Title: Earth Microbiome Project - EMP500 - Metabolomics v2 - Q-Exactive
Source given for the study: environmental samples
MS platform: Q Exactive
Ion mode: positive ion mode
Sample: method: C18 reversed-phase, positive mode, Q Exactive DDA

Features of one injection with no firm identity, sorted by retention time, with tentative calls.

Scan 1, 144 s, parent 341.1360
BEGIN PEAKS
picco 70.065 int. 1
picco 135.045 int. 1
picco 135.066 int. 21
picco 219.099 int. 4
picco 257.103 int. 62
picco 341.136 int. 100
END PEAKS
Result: Ion C16H17N6O3+, likely [M+H]+ of C16H16N6O3; structure open.
Structure candidates for C16H16N6O3 [M+H]+, most likely first: 0.14 clathridimine, CN1C(=N)NC(=Nc2nc(Cc3ccc4c(c3)OCO4)cn2C)C1=O; 0.05 Cc1noc(CNc2ncc(Cc3ccc4c(c3)OCO4)c(N)n2)n1 (in silico); 0.81 other
Fragment ions: 135.066 = C6H7N4+; 219.099 = C9H11N6O+ (C7H6O2 lost); 257.103 = C13H13N4O2+ (C3H4N2O lost); 341.136 = C16H17N6O3+ precursor

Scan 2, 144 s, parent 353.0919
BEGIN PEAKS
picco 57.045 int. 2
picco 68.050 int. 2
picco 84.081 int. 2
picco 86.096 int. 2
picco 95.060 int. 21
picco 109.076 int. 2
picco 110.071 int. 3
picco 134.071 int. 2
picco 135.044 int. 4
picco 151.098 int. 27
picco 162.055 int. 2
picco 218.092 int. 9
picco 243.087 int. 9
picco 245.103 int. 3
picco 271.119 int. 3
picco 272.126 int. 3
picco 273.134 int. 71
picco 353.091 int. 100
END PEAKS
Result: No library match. Tentative formulas, best first: C14H17N4O5S+ (score 0.18, explains 97%). Precursor loses SO3 to 273.134. Fragments with one fitting formula: 151.098 C7H11N4+, 95.060 C5H7N2+.

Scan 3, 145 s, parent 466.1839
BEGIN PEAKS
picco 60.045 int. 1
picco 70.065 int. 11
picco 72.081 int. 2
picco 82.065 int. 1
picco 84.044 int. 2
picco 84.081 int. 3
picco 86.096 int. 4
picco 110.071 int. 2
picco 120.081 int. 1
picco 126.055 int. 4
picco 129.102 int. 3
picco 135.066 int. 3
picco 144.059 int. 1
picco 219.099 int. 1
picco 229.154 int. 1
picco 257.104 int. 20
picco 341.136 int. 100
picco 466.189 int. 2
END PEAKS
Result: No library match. No formula scored well. Fragments with one fitting formula: 70.065 C4H8N+.

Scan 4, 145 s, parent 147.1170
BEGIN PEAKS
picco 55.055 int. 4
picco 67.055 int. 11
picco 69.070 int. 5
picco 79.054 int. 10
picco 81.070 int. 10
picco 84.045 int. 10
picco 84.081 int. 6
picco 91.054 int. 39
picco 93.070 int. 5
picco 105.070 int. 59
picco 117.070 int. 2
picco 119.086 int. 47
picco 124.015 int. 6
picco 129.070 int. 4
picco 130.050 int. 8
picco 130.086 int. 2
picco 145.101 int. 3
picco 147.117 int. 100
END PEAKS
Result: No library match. No formula scored well. Precursor loses C2H4 to 119.086, C3H6 to 105.070, C4H8 to 91.054, C5H8 to 79.054. Fragments with one fitting formula: 119.086 C9H11+, 105.070 C8H9+, 93.070 C7H9+, 91.054 C7H7+, 81.070 C6H9+, 79.054 C6H7+, 69.070 C5H9+, 67.055 C5H7+. Often a marker: 91.054 (benzyl or tropylium); isomers are possible.

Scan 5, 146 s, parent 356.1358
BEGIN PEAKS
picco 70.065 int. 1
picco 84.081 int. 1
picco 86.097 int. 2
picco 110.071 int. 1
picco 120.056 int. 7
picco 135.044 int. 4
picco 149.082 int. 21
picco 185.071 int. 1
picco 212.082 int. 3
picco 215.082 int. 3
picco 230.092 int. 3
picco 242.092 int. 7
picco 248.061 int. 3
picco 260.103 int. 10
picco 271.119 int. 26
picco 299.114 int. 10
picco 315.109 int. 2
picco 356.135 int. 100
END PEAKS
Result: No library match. Tentative formulas, best first: C17H18N5O4+ (score 0.12, explains 93%). Fragments with one fitting formula: 149.082 C7H9N4+, 120.056 C6H6N3+, 110.071 C5H8N3+, 86.097 C5H12N+, 70.065 C4H8N+.

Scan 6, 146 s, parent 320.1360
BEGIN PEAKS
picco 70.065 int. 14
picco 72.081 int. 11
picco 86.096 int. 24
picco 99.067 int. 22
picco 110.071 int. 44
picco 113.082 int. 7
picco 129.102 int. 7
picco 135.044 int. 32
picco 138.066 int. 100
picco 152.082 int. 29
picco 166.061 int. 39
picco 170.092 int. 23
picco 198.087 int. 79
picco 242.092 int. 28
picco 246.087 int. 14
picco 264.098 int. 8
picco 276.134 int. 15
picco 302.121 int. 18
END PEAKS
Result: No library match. Tentative formulas, best first: C14H18N5O4+ (score 0.12, explains 96%). Fragments with one fitting formula: 170.092 C7H12N3O2+, 152.082 C7H10N3O+, 138.066 C6H8N3O+, 129.102 C6H13N2O+, 113.082 C4H9N4+, 110.071 C5H8N3+, 99.067 C3H7N4+, 86.096 C5H12N+, 72.081 C4H10N+, 70.065 C4H8N+. Often a marker: 110.071 (histidine immonium), 86.096 (leucine or isoleucine immonium); isomers are possible.

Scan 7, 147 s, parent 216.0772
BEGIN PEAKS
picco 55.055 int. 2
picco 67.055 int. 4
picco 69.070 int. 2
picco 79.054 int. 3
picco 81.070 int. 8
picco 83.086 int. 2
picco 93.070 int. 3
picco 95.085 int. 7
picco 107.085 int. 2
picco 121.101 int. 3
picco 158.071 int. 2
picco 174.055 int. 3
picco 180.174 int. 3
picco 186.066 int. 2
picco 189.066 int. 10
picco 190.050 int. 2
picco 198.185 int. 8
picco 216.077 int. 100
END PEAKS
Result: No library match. No formula scored well. Precursor loses HCN to 189.066, CH2O to 186.066. Fragments with one fitting formula: 158.071 C9H8N3+, 121.101 C9H13+, 107.085 C8H11+, 95.085 C7H11+, 93.070 C7H9+, 83.086 C6H11+, 81.070 C6H9+, 79.054 C6H7+, 69.070 C5H9+, 67.055 C5H7+.

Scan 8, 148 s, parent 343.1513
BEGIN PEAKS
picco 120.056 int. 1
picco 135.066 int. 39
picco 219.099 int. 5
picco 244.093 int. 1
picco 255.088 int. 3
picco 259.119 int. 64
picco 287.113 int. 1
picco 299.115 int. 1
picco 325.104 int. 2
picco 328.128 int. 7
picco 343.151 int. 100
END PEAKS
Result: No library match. Tentative formulas, best first: C16H19N6O3+ (score 0.53, explains 91%). Top candidate: [M+H]+ of C16H18N6O3. Under C16H19N6O3+: fragment formulas: 259.119 C13H15N4O2+, 255.088 C13H11N4O2+, 219.099 C9H11N6O+, 135.066 C6H7N4+.

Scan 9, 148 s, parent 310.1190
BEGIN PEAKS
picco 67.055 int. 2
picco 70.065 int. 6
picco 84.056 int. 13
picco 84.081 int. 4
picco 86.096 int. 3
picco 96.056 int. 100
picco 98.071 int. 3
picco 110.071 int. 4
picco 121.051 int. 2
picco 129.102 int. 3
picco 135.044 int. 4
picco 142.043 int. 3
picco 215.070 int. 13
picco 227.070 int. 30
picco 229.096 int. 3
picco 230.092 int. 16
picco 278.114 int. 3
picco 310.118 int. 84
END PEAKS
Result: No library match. Tentative formulas, best first: C17H16N3O3+ (score 0.53, explains 85%). Top candidate: [M+H]+ of C17H15N3O3. Under C17H16N3O3+: peaks explained: 230.092 C12H12N3O2+, 227.070 C14H11O3+, 215.070 C13H11O3+, 96.056 C4H6N3+, 84.056 C3H6N3+, 70.065 C4H8N+.

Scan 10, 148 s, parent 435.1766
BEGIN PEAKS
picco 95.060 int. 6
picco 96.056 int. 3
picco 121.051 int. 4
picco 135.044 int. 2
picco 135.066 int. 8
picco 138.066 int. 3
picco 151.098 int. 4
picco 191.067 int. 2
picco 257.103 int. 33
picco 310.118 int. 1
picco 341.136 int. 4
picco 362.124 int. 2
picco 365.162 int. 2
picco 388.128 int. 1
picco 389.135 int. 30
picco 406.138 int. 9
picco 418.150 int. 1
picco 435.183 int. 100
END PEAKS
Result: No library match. No formula scored well. Precursor loses C2H6O to 389.135. Fragments with one fitting formula: 151.098 C7H11N4+, 138.066 C6H8N3O+, 135.066 C6H7N4+, 121.051 C5H5N4+, 96.056 C4H6N3+, 95.060 C5H7N2+.

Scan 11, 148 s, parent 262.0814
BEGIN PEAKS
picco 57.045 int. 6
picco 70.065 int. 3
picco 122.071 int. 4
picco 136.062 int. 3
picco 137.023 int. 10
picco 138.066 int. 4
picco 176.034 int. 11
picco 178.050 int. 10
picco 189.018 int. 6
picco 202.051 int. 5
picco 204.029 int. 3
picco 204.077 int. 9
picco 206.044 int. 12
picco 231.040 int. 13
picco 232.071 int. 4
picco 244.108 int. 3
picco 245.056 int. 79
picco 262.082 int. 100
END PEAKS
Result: Likely calcium adduct ion: CaC6H19N2O5Na+.

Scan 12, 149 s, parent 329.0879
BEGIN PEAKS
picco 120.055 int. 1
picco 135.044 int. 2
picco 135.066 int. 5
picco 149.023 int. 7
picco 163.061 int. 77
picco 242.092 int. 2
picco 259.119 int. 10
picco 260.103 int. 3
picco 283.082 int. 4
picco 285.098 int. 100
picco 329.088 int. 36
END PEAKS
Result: Tentative composition C15H13N4O5+.
Fragment ions: 135.066 = C6H7N4+ (C9H6O5 lost); 149.023 = C8H5O3+ (C7H8N4O2 lost); 163.061 = C7H7N4O+ (C8H6O4 lost); 283.082 = C14H11N4O3+ (CH2O2 lost); 285.098 = C14H13N4O3+ (CO2 lost); 329.088 = C15H13N4O5+ precursor

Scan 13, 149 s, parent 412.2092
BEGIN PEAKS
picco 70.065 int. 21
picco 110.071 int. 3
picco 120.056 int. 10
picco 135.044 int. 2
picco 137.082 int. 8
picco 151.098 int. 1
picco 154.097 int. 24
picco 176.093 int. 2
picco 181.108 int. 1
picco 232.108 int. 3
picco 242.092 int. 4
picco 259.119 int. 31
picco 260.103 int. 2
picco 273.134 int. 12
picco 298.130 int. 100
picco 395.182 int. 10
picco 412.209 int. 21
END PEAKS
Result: Tentative composition C20H26N7O3+.
Fragment ions: 70.065 = C4H8N+; 120.056 = C6H6N3+; 137.082 = C6H9N4+; 154.097 = C7H12N3O+; 242.092 = C13H12N3O2+ (C7H14N4O lost); 259.119 = C13H15N4O2+ (C7H11N3O lost); 273.134 = C14H17N4O2+ (C6H9N3O lost); 298.130 = C15H16N5O2+ (C5H10N2O lost); 395.182 = C20H23N6O3+ (NH3 lost); 412.209 = C20H26N7O3+ precursor

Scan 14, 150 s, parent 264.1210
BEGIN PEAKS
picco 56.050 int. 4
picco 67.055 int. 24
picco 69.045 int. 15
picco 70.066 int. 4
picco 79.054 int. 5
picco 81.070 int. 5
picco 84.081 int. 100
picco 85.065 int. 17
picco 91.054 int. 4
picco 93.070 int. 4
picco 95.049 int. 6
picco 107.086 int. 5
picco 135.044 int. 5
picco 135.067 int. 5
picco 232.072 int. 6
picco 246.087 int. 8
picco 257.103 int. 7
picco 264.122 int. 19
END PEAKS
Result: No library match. No formula scored well. Fragments with one fitting formula: 135.067 C6H7N4+, 95.049 C6H7O+, 85.065 C5H9O+, 84.081 C5H10N+, 81.070 C6H9+, 79.054 C6H7+, 69.045 C3H5N2+, 67.055 C5H7+. Often a marker: 84.081 (lysine or pipecolate immonium); isomers are possible.

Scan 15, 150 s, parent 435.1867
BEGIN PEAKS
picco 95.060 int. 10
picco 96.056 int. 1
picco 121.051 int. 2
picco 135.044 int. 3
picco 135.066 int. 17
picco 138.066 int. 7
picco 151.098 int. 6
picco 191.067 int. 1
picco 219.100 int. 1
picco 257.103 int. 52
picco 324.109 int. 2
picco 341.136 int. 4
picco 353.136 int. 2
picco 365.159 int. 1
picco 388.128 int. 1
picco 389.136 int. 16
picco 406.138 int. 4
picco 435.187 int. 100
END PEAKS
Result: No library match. No formula scored well. Fragments with one fitting formula: 151.098 C7H11N4+, 138.066 C6H8N3O+, 135.066 C6H7N4+, 95.060 C5H7N2+.

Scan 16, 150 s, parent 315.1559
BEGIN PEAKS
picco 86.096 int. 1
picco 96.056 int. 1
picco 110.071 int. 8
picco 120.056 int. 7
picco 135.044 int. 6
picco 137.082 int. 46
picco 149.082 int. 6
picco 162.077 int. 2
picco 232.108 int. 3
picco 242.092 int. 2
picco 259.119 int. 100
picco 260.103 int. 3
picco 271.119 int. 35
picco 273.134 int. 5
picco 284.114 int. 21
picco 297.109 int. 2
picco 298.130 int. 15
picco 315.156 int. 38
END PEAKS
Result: Ion C15H19N6O2+, likely [M+H]+ of C15H18N6O2; structure open. Likely class: Benzodioxoles.
Fragment ions: 110.071 = C5H8N3+; 120.056 = C6H6N3+ (C9H13N3O2 lost); 135.044 = C8H7O2+ (C7H12N6 lost); 137.082 = C6H9N4+ (C9H10N2O2 lost); 149.082 = C7H9N4+ (C8H10N2O2 lost); 259.119 = C13H15N4O2+ (C2H4N2 lost); 271.119 = C14H15N4O2+ (CH4N2 lost); 273.134 = C14H17N4O2+ (CH2N2 lost); 284.114 = C14H14N5O2+ (CH5N lost); 298.130 = C15H16N5O2+ (NH3 lost); 315.156 = C15H19N6O2+ precursor

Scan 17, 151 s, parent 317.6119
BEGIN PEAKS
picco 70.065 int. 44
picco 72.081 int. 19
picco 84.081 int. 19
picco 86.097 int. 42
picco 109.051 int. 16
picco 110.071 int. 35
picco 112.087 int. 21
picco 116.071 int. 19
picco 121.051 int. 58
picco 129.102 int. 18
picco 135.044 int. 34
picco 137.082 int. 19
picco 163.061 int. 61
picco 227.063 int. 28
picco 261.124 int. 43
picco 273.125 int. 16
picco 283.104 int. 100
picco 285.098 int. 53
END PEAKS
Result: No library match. No formula scored well. Fragments with one fitting formula: 116.071 C5H10NO2+, 112.087 C5H10N3+, 110.071 C5H8N3+, 109.051 C4H5N4+, 86.097 C5H12N+, 84.081 C5H10N+, 72.081 C4H10N+, 70.065 C4H8N+. Often a marker: 110.071 (histidine immonium), 86.097 (leucine or isoleucine immonium), 84.081 (lysine or pipecolate immonium); isomers are possible.

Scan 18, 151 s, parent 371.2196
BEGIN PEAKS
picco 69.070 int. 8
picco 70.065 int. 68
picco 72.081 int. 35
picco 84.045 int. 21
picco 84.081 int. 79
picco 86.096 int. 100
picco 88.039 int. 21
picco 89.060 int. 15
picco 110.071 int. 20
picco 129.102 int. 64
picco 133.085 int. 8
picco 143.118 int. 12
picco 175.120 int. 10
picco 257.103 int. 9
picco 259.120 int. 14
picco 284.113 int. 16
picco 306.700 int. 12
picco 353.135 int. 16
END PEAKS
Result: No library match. No formula scored well. Fragments with one fitting formula: 143.118 C7H15N2O+, 133.085 C6H13O3+, 129.102 C6H13N2O+, 110.071 C5H8N3+, 89.060 C4H9O2+, 88.039 C3H6NO2+, 86.096 C5H12N+, 84.081 C5H10N+, 84.045 C4H6NO+, 72.081 C4H10N+, 70.065 C4H8N+, 69.070 C5H9+. Often a marker: 110.071 (histidine immonium), 86.096 (leucine or isoleucine immonium), 84.081 (lysine or pipecolate immonium); isomers are possible.

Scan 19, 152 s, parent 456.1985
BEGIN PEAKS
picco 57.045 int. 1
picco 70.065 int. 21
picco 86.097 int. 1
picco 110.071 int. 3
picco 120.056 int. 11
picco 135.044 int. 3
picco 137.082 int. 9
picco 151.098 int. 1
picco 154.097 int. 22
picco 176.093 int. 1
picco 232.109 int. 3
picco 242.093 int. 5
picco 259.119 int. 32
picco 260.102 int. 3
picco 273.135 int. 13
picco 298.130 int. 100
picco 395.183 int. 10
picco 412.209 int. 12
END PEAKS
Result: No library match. No formula scored well. Precursor loses CO2 to 412.209. Fragments with one fitting formula: 154.097 C7H12N3O+, 137.082 C6H9N4+, 120.056 C6H6N3+, 70.065 C4H8N+. Often a marker: 70.065 (proline immonium); isomers are possible.

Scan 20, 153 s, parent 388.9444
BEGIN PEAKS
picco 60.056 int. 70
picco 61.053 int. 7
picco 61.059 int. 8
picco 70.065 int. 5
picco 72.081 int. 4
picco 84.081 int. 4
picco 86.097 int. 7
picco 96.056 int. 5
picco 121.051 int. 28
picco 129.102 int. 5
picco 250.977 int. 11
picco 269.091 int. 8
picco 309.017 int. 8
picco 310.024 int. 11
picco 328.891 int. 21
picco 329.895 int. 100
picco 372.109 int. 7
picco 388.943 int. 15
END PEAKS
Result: The ion is C11H12Br2N5O+. What was isolated is the M+1 isotope of that ion.

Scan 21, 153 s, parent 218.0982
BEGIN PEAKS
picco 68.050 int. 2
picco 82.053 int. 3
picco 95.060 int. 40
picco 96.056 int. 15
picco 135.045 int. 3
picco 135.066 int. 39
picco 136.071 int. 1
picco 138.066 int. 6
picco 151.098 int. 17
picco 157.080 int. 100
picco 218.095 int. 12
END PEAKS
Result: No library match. No formula scored well.

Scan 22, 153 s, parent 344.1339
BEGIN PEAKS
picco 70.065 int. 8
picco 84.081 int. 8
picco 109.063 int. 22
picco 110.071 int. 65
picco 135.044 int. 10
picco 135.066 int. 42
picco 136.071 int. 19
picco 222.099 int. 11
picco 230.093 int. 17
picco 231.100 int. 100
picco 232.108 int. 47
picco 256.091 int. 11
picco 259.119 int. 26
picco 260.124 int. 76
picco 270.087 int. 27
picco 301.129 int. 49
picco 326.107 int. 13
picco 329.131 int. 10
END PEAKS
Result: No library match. No formula scored well. Fragments with one fitting formula: 135.066 C6H7N4+, 110.071 C5H8N3+, 84.081 C5H10N+, 70.065 C4H8N+. Often a marker: 110.071 (histidine immonium); isomers are possible.

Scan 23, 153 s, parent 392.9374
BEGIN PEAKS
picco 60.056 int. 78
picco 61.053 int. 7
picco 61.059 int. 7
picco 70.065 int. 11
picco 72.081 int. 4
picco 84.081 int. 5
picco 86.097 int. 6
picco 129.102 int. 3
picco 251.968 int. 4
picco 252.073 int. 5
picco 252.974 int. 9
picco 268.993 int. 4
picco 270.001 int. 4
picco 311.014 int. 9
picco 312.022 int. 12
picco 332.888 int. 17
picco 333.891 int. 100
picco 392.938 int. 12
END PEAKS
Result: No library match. No formula scored well. Fragments with one fitting formula: 86.097 C5H12N+, 84.081 C5H10N+, 70.065 C4H8N+.

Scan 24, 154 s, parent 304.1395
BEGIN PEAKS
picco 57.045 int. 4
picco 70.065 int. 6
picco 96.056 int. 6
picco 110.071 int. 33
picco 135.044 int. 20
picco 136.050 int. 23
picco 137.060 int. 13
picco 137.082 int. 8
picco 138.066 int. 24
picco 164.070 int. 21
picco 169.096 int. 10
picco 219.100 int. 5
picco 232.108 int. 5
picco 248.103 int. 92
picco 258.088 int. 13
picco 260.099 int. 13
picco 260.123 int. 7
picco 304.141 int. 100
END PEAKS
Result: Ion C14H18N5O3+, likely [M+H]+ of C14H17N5O3; structure open.
Fragment ions: 57.045 = C2H5N2+; 70.065 = C4H8N+; 96.056 = C4H6N3+; 110.071 = C5H8N3+ (C9H10N2O3 lost); 135.044 = C8H7O2+ (C6H11N5O lost); 136.050 = C6H6N3O+ (C8H12N2O2 lost); 137.060 = C8H9O2+ (C6H9N5O lost); 137.082 = C6H9N4+ (C8H9NO3 lost); 138.066 = C6H8N3O+ (C8H10N2O2 lost); 164.070 = C9H10NO2+ (C5H8N4O lost); 169.096 = C6H11N5O+•; 232.108 = C12H14N3O2+ (C2H4N2O lost); 248.103 = C12H14N3O3+ (C2H4N2 lost); 258.088 = C13H12N3O3+ (CH6N2 lost); 304.141 = C14H18N5O3+ precursor

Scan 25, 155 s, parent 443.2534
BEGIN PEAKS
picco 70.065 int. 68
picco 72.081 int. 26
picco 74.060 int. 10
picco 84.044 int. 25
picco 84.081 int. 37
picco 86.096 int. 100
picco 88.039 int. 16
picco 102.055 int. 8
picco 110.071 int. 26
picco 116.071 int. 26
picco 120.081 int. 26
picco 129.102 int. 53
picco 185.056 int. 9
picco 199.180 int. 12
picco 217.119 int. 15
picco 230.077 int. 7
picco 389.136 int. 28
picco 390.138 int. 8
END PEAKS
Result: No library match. Tentative formulas, best first: C25H35N2O5+ (score 0.22, explains 83%). Fragments with one fitting formula: 129.102 C6H13N2O+, 120.081 C8H10N+, 116.071 C5H10NO2+, 110.071 C5H8N3+, 102.055 C4H8NO2+, 88.039 C3H6NO2+, 86.096 C5H12N+, 84.081 C5H10N+, 84.044 C4H6NO+, 74.060 C3H8NO+, 72.081 C4H10N+, 70.065 C4H8N+. Often a marker: 120.081 (phenylalanine immonium), 110.071 (histidine immonium), 86.096 (leucine or isoleucine immonium); isomers are possible.
